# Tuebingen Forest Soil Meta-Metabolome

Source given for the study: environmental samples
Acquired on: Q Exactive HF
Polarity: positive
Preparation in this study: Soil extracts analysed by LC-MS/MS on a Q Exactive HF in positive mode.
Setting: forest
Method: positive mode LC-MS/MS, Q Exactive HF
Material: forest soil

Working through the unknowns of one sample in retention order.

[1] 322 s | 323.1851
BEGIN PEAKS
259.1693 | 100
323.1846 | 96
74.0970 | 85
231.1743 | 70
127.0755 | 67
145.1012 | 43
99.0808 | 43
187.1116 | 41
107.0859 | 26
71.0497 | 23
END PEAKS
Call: C18H27O5+; most likely C18H26O5 as [M+H]+. No structure assigned. (p = 0.84).
Peak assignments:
  71.0497 = C4H7O+
  99.0808 = C6H11O+
  107.0859 = C8H11+
  127.0755 = C7H11O2+ (loss of C11H16O3)
  187.1116 = C13H15O+ (loss of C5H12O4)
  231.1743 = C16H23O+ (loss of C2H4O4)
  259.1693 = C17H23O2+ (loss of CH2O2 + H2O)
  323.1846 = C18H27O5+ (precursor)

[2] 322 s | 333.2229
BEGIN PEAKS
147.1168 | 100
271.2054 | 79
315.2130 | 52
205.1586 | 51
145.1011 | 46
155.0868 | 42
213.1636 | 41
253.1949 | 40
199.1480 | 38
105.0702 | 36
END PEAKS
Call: Losses from the precursor: H2O to 315.2130. Small ions: 105.0702 C8H9+.

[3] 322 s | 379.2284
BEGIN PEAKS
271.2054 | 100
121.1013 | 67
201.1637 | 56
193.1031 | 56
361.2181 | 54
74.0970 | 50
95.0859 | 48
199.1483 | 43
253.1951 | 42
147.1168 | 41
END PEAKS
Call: Losses from the precursor: H2O to 361.2181. Small ions: 95.0859 C7H11+, 74.0970 C4H12N+.

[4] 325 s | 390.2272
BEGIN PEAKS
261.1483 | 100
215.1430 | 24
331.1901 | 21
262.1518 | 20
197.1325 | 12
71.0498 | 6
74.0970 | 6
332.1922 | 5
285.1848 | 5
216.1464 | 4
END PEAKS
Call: Best ion formula, uncertain: C22H32NO5+. (p = 0.79).
Peak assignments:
  71.0498 = C4H7O+
  197.1325 = C15H17+ (loss of C7H15NO5)
  215.1430 = C15H19O+ (loss of C7H13NO4)
  261.1483 = C16H21O3+ (loss of C6H11NO2)
  285.1848 = C19H25O2+ (loss of C3H7NO3)
  331.1901 = C20H27O4+ (loss of C2H5NO)

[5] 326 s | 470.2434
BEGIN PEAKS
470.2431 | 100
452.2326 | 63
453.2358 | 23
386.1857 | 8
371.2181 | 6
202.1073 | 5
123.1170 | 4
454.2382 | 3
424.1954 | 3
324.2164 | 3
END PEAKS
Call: Best ion formula, uncertain: C29H32N3O3+. (p = 0.63).
Peak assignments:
  123.1170 = C9H15+
  386.1857 = C24H24N3O2+ (loss of C5H8O)
  452.2326 = C29H30N3O2+ (loss of H2O)
  470.2431 = C29H32N3O3+ (precursor)

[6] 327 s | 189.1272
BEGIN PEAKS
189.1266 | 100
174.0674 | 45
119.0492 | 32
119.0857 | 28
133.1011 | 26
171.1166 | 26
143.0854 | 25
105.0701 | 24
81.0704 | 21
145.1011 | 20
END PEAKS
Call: Composition C13H17O+; not identified further. (p = 1.00).
Peak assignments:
  81.0704 = C6H9+ (loss of C7H8O)
  105.0701 = C8H9+ (loss of C5H8O)
  119.0492 = C8H7O+ (loss of C5H10)
  119.0857 = C9H11+ (loss of C4H6O)
  143.0854 = C11H11+ (loss of C2H6O)
  171.1166 = C13H15+ (loss of H2O)
  189.1266 = C13H17O+ (precursor)

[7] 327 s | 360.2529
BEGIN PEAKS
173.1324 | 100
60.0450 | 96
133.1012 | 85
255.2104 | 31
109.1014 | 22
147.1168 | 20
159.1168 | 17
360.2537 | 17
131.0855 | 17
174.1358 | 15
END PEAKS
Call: C22H34NO3+; most likely C22H33NO3 as [M+H]+. No structure assigned. (p = 0.86).
Peak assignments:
  60.0450 = C2H6NO+
  109.1014 = C8H13+
  173.1324 = C13H17+ (loss of C9H17NO3)
  255.2104 = C19H27+ (loss of C3H7NO3)
  360.2537 = C22H34NO3+ (precursor)

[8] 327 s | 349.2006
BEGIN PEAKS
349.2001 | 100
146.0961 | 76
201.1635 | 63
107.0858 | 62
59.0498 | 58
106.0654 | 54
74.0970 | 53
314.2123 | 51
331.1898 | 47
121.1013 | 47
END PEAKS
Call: C20H29O5+; most likely C20H28O5 as [M+H]+. No structure assigned. (p = 0.84).
Peak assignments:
  59.0498 = C3H7O+
  107.0858 = C8H11+
  201.1635 = C15H21+ (loss of C5H8O5)
  349.2001 = C20H29O5+ (precursor)

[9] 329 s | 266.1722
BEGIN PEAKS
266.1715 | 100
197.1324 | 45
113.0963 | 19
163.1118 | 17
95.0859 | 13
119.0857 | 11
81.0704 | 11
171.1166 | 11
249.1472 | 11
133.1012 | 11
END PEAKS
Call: Composition C13H25NNaO3+; not identified further. Another ion of the same compound would help confirm this. (p = 0.91).
Peak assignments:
  81.0704 = C6H9+ (loss of C7H16NNaO3)
  95.0859 = C7H11+ (loss of C6H14NNaO3)
  113.0963 = C7H13O+ (loss of C6H12NNaO2)
  119.0857 = C9H11+ (loss of C4H14NNaO3)
  163.1118 = C11H15O+ (loss of C2H10NNaO2)
  171.1166 = C13H15+ (loss of H10NNaO3)
  249.1472 = C13H22NaO3+ (loss of NH3)
  266.1715 = C13H25NNaO3+ (precursor)

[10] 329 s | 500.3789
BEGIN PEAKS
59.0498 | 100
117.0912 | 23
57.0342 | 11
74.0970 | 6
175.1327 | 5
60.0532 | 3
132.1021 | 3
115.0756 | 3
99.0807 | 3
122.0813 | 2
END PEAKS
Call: Likely PPG (8), CC(O)COC(C)COC(C)COC(C)COC(C)COC(C)COC(C)COC(C)CO (C24H50O9, [M+NH4]+). (p = 0.72).
Peak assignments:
  57.0342 = C3H5O+
  59.0498 = C3H7O+
  117.0912 = C6H13O2+
  175.1327 = C9H19O3+
Possible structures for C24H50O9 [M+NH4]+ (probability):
  PPG (8), CC(O)COC(C)COC(C)COC(C)COC(C)COC(C)COC(C)COC(C)CO 0.72
  CC(O)COC(C)COC(C)COC(C)COCC(C)OCC(C)OCC(C)OCC(C)O 0.06
  something else 0.22

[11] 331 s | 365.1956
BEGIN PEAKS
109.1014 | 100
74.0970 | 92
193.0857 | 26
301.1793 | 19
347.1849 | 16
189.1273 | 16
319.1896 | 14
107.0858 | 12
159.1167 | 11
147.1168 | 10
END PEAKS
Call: C20H29O6+; most likely C20H28O6 as [M+H]+. No structure assigned. (p = 0.74).
Peak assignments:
  107.0858 = C8H11+
  109.1014 = C8H13+
  189.1273 = C13H17O+ (loss of C7H12O5)
  193.0857 = C11H13O3+ (loss of C9H16O3)
  347.1849 = C20H27O5+ (loss of H2O)

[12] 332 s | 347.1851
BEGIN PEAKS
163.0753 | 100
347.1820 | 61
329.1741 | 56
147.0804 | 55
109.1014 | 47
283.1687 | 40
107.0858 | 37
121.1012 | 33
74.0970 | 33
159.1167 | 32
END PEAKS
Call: Losses from the precursor: H2O to 329.1741, CH2O2 + H2O to 283.1687. Small ions: 147.0804 C10H11O+, 109.1014 C8H13+, 107.0858 C8H11+, 74.0970 C4H12N+.

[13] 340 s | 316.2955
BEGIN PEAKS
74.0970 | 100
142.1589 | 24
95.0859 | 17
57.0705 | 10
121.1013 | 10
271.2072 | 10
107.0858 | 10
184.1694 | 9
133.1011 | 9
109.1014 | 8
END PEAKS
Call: Small ions: 142.1589 C9H20N+, 109.1014 C8H13+, 107.0858 C8H11+, 95.0859 C7H11+, 74.0970 C4H12N+. Tentative formulas, best first: C17H38N3O2+, score 0.40.

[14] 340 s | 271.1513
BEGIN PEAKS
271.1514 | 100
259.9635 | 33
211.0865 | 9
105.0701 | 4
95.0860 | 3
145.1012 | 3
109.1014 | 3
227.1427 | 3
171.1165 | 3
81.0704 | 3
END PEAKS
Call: Composition C12H24NaO5+; not identified further. Another ion of the same compound would help confirm this.

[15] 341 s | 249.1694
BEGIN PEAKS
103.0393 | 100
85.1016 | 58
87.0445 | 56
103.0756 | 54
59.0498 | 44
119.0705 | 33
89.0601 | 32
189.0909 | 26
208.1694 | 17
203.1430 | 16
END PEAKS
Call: C12H25O5+; most likely C12H24O5 as [M+H]+. No structure assigned. (p = 0.81).
Peak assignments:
  59.0498 = C3H7O+ (loss of C9H18O4)
  85.1016 = C6H13+ (loss of C6H12O5)
  87.0445 = C4H7O2+ (loss of C8H18O3)
  89.0601 = C4H9O2+ (loss of C8H16O3)
  103.0393 = C4H7O3+ (loss of C8H18O2)
  103.0756 = C5H11O2+ (loss of C7H14O3)
  119.0705 = C5H11O3+ (loss of C7H14O2)

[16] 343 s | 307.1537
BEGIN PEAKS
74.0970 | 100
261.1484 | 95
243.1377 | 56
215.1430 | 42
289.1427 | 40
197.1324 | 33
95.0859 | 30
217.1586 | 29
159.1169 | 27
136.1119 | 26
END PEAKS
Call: C17H23O5+; most likely C17H22O5 as [M+H]+. No structure assigned. (p = 0.72).
Peak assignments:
  95.0859 = C7H11+
  197.1324 = C15H17+ (loss of C2H6O5)
  215.1430 = C15H19O+ (loss of C2H4O4)
  217.1586 = C15H21O+ (loss of C2H2O4)
  243.1377 = C16H19O2+ (loss of CH2O2 + H2O)
  261.1484 = C16H21O3+ (loss of CH2O2)
Possible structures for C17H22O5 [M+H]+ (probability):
  Tenulin, CC1CC2OC(=O)C3(C)C2C(OC3(C)O)C2(C)C(=O)C=CC12 0.12
  CC1CCC23C4C(=O)OC2(C1)OC1OC(=O)C4C1(C)C3(C)C 0.07
  CC(C)(C)C1C2OC(=O)C1C1(C)CC3OC34C(=O)OC2C14C 0.06
  something else 0.75

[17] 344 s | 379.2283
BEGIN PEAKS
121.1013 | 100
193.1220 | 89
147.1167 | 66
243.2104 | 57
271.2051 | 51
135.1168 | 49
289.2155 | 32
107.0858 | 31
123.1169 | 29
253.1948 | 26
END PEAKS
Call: Small ions: 135.1168 C10H15+, 123.1169 C9H15+, 107.0858 C8H11+.

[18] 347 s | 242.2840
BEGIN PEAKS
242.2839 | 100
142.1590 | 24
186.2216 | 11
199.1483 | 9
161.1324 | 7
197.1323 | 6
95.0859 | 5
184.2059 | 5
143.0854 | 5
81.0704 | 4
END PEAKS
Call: Composition C16H36N+; not identified further.

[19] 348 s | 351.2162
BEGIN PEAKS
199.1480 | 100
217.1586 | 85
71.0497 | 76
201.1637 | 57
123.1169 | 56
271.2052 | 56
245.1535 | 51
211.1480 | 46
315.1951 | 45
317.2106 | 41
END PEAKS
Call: C20H31O5+; most likely C20H30O5 as [M+H]+. No structure assigned. This scan alone may not settle the call. (p = 0.78).
Peak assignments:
  71.0497 = C4H7O+
  123.1169 = C9H15+
  199.1480 = C15H19+ (loss of C5H12O5)
  201.1637 = C15H21+ (loss of C5H10O5)
  217.1586 = C15H21O+ (loss of C5H10O4)
  245.1535 = C16H21O2+ (loss of C4H10O3)
  271.2052 = C19H27O+ (loss of CH4O4)
  315.1951 = C20H27O3+ (loss of 2 H2O)

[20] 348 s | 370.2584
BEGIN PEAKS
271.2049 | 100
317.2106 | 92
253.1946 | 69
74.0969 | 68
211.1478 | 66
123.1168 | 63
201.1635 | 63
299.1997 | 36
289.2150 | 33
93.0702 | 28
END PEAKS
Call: Composition C20H36NO5+; not identified further. (p = 0.99).
Peak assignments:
  93.0702 = C7H9+
  123.1168 = C9H15+
  201.1635 = C15H21+ (loss of C5H15NO5)
  253.1946 = C19H25+ (loss of CH11NO5)
  317.2106 = C20H29O3+ (loss of 2 H2O + NH3)

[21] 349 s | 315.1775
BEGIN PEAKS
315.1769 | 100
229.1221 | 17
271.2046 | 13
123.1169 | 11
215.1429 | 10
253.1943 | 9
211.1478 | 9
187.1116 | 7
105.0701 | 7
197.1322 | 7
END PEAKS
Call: C14H28NaO6+; most likely C14H28O6 as [M+Na]+. No structure assigned. Another ion of the same compound would help confirm this. (p = 0.77).
Peak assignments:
  105.0701 = C8H9+
  123.1169 = C9H15+ (loss of C5H13NaO6)
  187.1116 = C13H15O+ (loss of CH13NaO5)
  315.1769 = C14H28NaO6+ (precursor)

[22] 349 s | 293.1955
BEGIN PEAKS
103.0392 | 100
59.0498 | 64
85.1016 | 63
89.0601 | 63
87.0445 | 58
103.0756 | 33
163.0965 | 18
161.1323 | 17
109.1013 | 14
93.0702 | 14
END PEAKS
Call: C14H29O6+; most likely C14H28O6 as [M+H]+. No structure assigned. (p = 0.82).
Peak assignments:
  59.0498 = C3H7O+
  85.1016 = C6H13+
  87.0445 = C4H7O2+
  89.0601 = C4H9O2+
  93.0702 = C7H9+
  103.0392 = C4H7O3+ (loss of C10H22O3)
  103.0756 = C5H11O2+ (loss of C9H18O4)
  109.1013 = C8H13+ (loss of C6H16O6)
  161.1323 = C12H17+ (loss of C2H12O6)
  163.0965 = C7H15O4+ (loss of C7H14O2)

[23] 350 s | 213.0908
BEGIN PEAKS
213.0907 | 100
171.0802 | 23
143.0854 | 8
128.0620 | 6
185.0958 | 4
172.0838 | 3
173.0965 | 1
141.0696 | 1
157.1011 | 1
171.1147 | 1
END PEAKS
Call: C14H13O2+; most likely C14H12O2 as [M+H]+. No structure assigned. (p = 0.83).
Peak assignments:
  128.0620 = C10H8+•
  141.0696 = C11H9+ (loss of C3H4O2)
  143.0854 = C11H11+ (loss of C3H2O2)
  157.1011 = C12H13+ (loss of C2O2)
  171.0802 = C12H11O+ (loss of C2H2O)
  185.0958 = C13H13O+ (loss of CO)
  213.0907 = C14H13O2+ (precursor)
Possible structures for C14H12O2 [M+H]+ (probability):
  7-Acetyl-4-methylazulene-1-carbaldehyde, CC(=O)c1ccc(C)c2ccc(C=O)c-2c1 0.18
  something else 0.82

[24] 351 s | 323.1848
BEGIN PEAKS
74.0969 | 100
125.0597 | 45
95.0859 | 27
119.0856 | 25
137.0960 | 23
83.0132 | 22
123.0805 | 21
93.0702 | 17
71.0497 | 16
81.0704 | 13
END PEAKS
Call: Best ion formula, uncertain: C18H27O5+. (p = 0.64).
Peak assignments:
  71.0497 = C4H7O+
  81.0704 = C6H9+
  83.0132 = C4H3O2+
  93.0702 = C7H9+
  95.0859 = C7H11+
  119.0856 = C9H11+
  123.0805 = C8H11O+
  125.0597 = C7H9O2+ (loss of C11H18O3)
  137.0960 = C9H13O+ (loss of C9H14O4)

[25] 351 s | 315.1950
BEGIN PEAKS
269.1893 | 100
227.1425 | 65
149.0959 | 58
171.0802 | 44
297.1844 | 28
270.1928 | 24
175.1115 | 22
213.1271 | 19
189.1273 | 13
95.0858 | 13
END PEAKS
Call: Composition C20H27O3+; not identified further. (p = 1.00).
Peak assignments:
  95.0858 = C7H11+
  149.0959 = C10H13O+ (loss of C10H14O2)
  171.0802 = C12H11O+ (loss of C8H16O2)
  175.1115 = C12H15O+ (loss of C8H12O2)
  189.1273 = C13H17O+ (loss of C7H10O2)
  213.1271 = C15H17O+ (loss of C5H10O2)
  227.1425 = C16H19O+ (loss of C4H8O2)
  297.1844 = C20H25O2+ (loss of H2O)

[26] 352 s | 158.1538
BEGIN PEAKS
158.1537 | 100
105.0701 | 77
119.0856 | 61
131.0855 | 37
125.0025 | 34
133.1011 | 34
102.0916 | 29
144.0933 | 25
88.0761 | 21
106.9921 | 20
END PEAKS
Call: Best ion formula, uncertain: C9H20NO+. Some main peaks are unassigned, so the spectrum may be mixed.

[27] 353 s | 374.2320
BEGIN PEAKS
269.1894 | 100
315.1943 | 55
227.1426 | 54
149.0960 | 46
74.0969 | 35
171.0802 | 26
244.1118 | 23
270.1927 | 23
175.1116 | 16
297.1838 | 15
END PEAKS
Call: Composition C22H32NO4+; not identified further.

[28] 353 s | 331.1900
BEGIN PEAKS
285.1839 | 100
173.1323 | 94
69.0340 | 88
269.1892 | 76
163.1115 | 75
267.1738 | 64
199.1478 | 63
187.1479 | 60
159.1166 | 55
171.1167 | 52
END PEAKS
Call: Composition C20H27O4+; not identified further. (p = 0.99).
Peak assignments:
  69.0340 = C4H5O+
  163.1115 = C11H15O+ (loss of C9H12O3)
  171.1167 = C13H15+ (loss of C7H12O4)
  173.1323 = C13H17+ (loss of C7H10O4)
  187.1479 = C14H19+ (loss of C6H8O4)
  199.1478 = C15H19+ (loss of C5H8O4)
  267.1738 = C19H23O+ (loss of CH2O2 + H2O)

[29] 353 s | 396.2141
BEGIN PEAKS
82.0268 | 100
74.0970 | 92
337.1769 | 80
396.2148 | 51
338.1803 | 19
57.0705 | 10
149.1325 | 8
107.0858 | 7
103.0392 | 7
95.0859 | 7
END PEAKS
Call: C22H31NNaO4+; most likely C22H31NO4 as [M+Na]+. No structure assigned. (p = 0.79).
Peak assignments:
  57.0705 = C4H9+
  74.0970 = C4H12N+
  82.0268 = C2H5NNaO+
  95.0859 = C7H11+
  103.0392 = C4H7O3+
  107.0858 = C8H11+
  149.1325 = C11H17+
  337.1769 = C20H26NaO3+ (loss of C2H5NO)
  396.2148 = C22H31NNaO4+ (precursor)

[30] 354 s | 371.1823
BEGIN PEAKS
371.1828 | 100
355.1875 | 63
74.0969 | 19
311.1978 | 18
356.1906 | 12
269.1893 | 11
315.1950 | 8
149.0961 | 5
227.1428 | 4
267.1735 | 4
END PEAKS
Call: Best ion formula, uncertain: C20H28NaO5+. Another ion of the same compound would help confirm this.

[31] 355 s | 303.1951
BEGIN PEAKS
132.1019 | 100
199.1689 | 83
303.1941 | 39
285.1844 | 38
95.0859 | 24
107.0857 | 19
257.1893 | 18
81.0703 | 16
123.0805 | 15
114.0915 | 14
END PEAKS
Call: Losses from the precursor: H2O to 285.1844, CH2O2 to 257.1893. Small ions: 123.0805 C8H11O+, 114.0915 C6H12NO+, 107.0857 C8H11+, 95.0859 C7H11+, 81.0703 C6H9+.

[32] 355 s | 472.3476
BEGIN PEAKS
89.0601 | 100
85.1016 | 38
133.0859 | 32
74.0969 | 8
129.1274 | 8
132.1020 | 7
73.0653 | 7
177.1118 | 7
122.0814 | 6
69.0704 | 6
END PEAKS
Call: [M+NH4]+ of C22H46O9; best candidate, uncertain: CCCCCCOCCOCCOCCOCCOCCOCCOCCOCCO. (p = 0.57).
Peak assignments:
  69.0704 = C5H9+
  73.0653 = C4H9O+
  85.1016 = C6H13+
  89.0601 = C4H9O2+
  129.1274 = C8H17O+
  177.1118 = C8H17O4+
Possible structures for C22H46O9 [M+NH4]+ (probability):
  CCCCCCOCCOCCOCCOCCOCCOCCOCCOCCO 0.57
  CCC(C)CCOCCOCCOCCOCCOCCOCCOCCOCCO 0.08
  something else 0.35

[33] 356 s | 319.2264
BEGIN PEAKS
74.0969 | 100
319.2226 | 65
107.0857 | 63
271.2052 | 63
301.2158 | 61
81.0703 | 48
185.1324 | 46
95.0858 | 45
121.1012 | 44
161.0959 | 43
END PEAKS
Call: Losses from the precursor: H2O to 301.2158. Small ions: 161.0959 C11H13O+, 107.0857 C8H11+, 95.0858 C7H11+, 81.0703 C6H9+, 74.0969 C4H12N+.

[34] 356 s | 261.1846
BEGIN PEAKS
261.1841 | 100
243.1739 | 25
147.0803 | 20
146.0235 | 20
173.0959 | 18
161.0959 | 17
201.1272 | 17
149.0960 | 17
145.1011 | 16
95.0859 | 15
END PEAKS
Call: C17H25O2+; most likely C17H24O2 as [M+H]+. No structure assigned. (p = 0.85).
Peak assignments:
  95.0859 = C7H11+ (loss of C10H14O2)
  147.0803 = C10H11O+ (loss of C7H14O)
  149.0960 = C10H13O+ (loss of C7H12O)
  161.0959 = C11H13O+ (loss of C6H12O)
  173.0959 = C12H13O+ (loss of C5H12O)
  201.1272 = C14H17O+ (loss of C3H8O)
  243.1739 = C17H23O+ (loss of H2O)
  261.1841 = C17H25O2+ (precursor)
